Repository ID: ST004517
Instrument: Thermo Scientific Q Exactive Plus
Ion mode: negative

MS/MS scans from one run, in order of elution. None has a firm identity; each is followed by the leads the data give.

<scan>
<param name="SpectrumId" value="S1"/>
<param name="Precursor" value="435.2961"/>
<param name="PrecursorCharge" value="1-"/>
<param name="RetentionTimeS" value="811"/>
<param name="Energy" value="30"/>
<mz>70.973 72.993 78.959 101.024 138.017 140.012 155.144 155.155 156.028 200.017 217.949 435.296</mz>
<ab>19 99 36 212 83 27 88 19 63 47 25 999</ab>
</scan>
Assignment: Candidate ion formulas, none certain: C22H43O8- (68% of fragment height). Under C22H43O8-: main product ions: 155.144 C10H19O-, 101.024 C4H5O3-, 72.993 C2HO3-.

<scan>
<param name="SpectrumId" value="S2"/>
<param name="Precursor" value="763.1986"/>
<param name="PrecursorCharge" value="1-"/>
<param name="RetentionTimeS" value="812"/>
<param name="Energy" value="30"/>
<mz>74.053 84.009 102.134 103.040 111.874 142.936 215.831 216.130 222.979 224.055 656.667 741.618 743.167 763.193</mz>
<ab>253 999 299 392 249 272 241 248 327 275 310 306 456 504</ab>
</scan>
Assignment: Unknown.

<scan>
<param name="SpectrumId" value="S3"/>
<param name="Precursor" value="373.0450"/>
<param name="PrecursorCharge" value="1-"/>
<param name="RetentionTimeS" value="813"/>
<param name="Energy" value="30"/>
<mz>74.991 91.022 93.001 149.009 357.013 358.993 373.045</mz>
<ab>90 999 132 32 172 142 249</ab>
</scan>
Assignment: Candidate ion formulas, none certain: C11H17O12S- (72% of fragment height).

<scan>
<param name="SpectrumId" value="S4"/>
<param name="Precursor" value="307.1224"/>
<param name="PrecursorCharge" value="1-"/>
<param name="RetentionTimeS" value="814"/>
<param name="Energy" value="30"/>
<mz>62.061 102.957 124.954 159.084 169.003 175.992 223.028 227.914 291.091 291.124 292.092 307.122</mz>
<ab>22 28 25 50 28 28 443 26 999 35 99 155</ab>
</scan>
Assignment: Candidate ion formulas, none certain: C13H23O6S- (56% of fragment height). Top candidate: [M-H]- of C13H24O6S. Under C13H23O6S-: peaks explained: 291.091 C12H19O6S-, 223.028 C7H11O6S-, 159.084 C8H15OS-.

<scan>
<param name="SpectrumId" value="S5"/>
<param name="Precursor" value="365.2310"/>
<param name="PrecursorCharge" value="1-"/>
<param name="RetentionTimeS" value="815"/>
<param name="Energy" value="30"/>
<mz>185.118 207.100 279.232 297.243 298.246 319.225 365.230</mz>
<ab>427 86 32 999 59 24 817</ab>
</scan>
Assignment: Tentatively the lipid FA 18:1;O (C18H34O3, [M-H+HCOONa]-). This ion alone may not settle the call. Confidence 0.54.
Peak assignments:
m/z 365.230 precursor
m/z 297.243 C18H33O3-
m/z 207.100 C10H16NaO3-
m/z 185.118 C10H17O3-

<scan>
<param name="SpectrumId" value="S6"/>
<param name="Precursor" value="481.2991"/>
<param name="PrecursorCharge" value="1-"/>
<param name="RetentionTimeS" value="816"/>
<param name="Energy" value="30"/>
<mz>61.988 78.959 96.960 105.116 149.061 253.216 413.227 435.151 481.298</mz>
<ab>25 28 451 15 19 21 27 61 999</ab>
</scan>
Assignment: Tentatively larsucosterol, CC(CCCC(C)(C)O)C1CCC2C3CC=C4CC(OS(=O)(=O)O)CCC4(C)C3CCC12C or a related isomer (C27H46O5S, [M-H]-). Class: Steroids and steroid derivatives. Confidence 0.50.
Candidates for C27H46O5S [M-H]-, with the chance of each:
10% larsucosterol, CC(CCCC(C)(C)O)C1CCC2C3CC=C4CC(OS(=O)(=O)O)CCC4(C)C3CCC12C
6% hydroxycholesterol 24-sulfate, CC(C)C(CCC(C)C1CCC2C3CC=C4CC(O)CCC4(C)C3CCC12C)OS(=O)(=O)O
5% hydroxycholesterol 3-sulfate, CC(C)C(O)CCC(C)C1CCC2C3CC=C4CC(OS(=O)(=O)O)CCC4(C)C3CCC12C
79% something else
Peak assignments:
m/z 481.298 precursor
m/z 253.216 C16H29O2-
m/z 149.061 C9H9O2-
m/z 96.960 HO4S-

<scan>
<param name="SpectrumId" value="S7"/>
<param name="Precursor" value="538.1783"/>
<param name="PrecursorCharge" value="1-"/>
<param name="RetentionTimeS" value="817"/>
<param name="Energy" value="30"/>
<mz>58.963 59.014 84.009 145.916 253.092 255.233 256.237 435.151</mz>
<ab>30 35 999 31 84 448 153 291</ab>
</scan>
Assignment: Candidate ion formulas, none certain: C21H32NO15- (78% of fragment height); C22H36NO10S2- (78% of fragment height). Under C21H32NO15-: fragments: 435.151 C18H27O12-, 253.092 C9H17O8-, 84.009 C3H2NO2-.

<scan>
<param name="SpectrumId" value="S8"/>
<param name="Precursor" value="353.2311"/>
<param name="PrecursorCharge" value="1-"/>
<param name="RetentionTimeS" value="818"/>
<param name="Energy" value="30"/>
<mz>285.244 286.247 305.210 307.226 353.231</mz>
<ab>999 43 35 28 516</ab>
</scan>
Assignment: Tentatively 10-hydroxyheptadecanoic acid, CCCCCCCC(O)CCCCCCCCC(=O)O or a related isomer (C17H34O3, [M-H+HCOONa]-). Class: Fatty Acyls. This ion alone may not settle the call. Confidence 0.52.
Peak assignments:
m/z 353.231 precursor
m/z 285.244 C17H33O3-

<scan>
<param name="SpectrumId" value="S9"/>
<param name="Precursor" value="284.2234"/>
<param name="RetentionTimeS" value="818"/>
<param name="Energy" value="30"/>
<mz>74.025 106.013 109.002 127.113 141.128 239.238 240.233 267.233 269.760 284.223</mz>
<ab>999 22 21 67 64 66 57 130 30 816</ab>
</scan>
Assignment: [M-H]- of C16H31NO3; probably Gly-C14:0, CCCCCCCCCCCCCC(=O)NCC(=O)O or a near isomer. Class: Carboxylic acids and derivatives. Confidence 0.72.
Candidates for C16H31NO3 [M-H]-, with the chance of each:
72% Gly-C14:0, CCCCCCCCCCCCCC(=O)NCC(=O)O
28% something else
Peak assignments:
m/z 284.223 precursor
m/z 240.233 C15H30NO-
m/z 141.128 C9H17O-
m/z 127.113 C8H15O-
m/z 74.025 C2H4NO2-

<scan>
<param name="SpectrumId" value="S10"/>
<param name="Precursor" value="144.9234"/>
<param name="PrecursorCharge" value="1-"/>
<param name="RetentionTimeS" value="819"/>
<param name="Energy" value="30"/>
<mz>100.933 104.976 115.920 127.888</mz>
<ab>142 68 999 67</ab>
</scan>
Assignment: Likely inorganic or metal-containing ion. Confidence 0.65.

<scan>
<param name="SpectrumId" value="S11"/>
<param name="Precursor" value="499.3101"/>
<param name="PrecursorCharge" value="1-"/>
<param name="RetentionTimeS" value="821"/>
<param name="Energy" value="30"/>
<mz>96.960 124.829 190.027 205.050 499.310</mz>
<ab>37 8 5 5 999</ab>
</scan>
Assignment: Tentative composition C27H47O6S-. Confidence 0.64.
Candidates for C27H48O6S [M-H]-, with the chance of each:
27% CC(C)CCCC(C)C1CCC2C3CC(O)C4(O)CC(OS(=O)(=O)O)CCC4(C)C3CCC12C
6% CC(C)C(CCC(C)C1CCC2C3C(O)CC4CC(O)CCC4(C)C3CCC12C)OS(=O)(=O)O
5% CCC1C(O)C2C3CCC(C(C)CCC(C)OS(=O)(=O)O)C3(C)CCC2C2(C)CCC(O)CC12
5% CC(CCC(O)(OS(=O)(=O)O)C(C)C)C1CCC2C3C(O)CC4CCCCC4(C)C3CCC12C
4% CC(C)C(CCC(C)C1CCC2C3CCC4C(O)CC(O)CC4(C)C3CCC12C)OS(=O)(=O)O
53% something else
Peak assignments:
m/z 499.310 precursor
m/z 205.050 C11H9O4-
m/z 190.027 C10H6O4-•
m/z 96.960 HO4S-

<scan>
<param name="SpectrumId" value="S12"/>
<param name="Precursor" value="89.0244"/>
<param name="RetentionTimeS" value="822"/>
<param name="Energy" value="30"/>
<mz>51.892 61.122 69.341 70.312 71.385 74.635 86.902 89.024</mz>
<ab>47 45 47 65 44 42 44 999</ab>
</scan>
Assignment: Ion formula C3H5O3-; adduct and structure open. This scan alone may not settle the call.

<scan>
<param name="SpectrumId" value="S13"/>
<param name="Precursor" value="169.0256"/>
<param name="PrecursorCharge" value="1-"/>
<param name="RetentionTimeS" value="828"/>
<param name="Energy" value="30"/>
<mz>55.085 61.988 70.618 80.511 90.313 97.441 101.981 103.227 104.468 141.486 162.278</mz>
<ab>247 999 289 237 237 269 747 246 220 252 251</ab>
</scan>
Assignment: Tentative composition C6H5N2O4-. This scan alone may not settle the call. Some main peaks are unassigned, so the spectrum may be mixed.

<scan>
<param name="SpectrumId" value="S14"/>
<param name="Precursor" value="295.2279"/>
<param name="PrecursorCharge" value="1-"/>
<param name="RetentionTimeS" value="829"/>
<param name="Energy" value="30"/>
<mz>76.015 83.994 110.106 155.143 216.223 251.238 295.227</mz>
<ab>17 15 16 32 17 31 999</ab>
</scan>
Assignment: Tentative composition C18H31O3-.

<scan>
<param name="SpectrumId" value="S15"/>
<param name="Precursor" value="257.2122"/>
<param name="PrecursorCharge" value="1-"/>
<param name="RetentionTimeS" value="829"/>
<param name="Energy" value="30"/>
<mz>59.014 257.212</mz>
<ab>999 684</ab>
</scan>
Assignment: Ion C15H29O3-, likely [M-H]- of C15H30O3; structure open. Confidence 0.88.
Candidates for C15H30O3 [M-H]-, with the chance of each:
16% Pentadecanoic acid, 3-hydroxy-, (S)-, CCCCCCCCCCCCC(O)CC(=O)O
8% 3-hydroxy-3,7,11-trimethyldodecanoic acid, CC(C)CCCC(C)CCCC(C)(O)CC(=O)O
76% something else
Peak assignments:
m/z 257.212 precursor
m/z 59.014 C2H3O2-

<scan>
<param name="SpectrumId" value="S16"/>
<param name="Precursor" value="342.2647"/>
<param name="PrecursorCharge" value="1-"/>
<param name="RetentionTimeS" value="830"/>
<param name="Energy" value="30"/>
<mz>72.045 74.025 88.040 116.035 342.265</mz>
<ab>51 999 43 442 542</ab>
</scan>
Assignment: Ion C19H36NO4-, likely [M-H]- of C19H37NO4; structure open. Class: Carboxylic acids and derivatives. Confidence 1.00.
Peak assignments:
m/z 342.265 precursor
m/z 116.035 C4H6NO3-
m/z 88.040 C3H6NO2-
m/z 74.025 C2H4NO2-
m/z 72.045 C3H6NO-

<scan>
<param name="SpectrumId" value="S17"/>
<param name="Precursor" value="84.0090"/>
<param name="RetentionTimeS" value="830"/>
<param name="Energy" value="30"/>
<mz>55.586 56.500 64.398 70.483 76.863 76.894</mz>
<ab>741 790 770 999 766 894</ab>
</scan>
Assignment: Tentative composition C3H2NO2-. Possibly formed in the source. Some main peaks are unassigned, so the spectrum may be mixed.

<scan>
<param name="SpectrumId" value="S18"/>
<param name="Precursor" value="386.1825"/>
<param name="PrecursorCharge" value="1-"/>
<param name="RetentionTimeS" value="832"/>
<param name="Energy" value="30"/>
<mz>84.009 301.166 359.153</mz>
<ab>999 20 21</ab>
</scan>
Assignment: Tentative composition C18H28NO8-. Confidence 0.52.
Peak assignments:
m/z 84.009 C3H2NO2-

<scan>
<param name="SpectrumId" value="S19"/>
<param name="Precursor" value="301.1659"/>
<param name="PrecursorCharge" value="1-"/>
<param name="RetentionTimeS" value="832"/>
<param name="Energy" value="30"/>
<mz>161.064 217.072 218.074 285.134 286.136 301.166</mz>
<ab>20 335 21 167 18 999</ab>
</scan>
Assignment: Candidate ion formulas, none certain: C15H25O6- (67% of fragment height). Top candidate: [M-H]- of C15H26O6. Under C15H25O6-: main product ions: 285.134 C14H21O6-, 217.072 C9H13O6-.
